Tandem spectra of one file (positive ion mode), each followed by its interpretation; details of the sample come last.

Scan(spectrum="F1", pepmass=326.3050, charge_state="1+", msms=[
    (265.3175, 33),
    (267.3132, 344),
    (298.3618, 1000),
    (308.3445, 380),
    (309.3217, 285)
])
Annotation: Ion formula probably C20H40NO2+. Some main peaks are unassigned, so the spectrum may be mixed. RT = 25.7 min

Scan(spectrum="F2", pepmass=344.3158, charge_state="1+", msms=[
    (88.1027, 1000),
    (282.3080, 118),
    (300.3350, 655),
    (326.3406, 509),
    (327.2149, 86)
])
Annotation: Composition C20H42NO3+; not identified further. Some main peaks are unassigned, so the spectrum may be mixed. RT = 25.8 min

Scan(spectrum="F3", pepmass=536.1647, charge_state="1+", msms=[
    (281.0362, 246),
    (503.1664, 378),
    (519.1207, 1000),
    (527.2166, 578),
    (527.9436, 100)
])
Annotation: Likely siloxane background ion. This scan alone may not settle the call. (p = 0.93). RT = 25.7 min

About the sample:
Organism or sample type: Homo sapiens
Acquired on: LTQ Orbitrap Velos
Run details: time: 0 h; material: primary human airway epithelial cells; extract: MPLEx chloroform/methanol, lipid phase; method: lipidomics, positive mode, LC-MS/MS, LTQ Orbitrap Velos; treatment: icMERS-CoV infection
Title: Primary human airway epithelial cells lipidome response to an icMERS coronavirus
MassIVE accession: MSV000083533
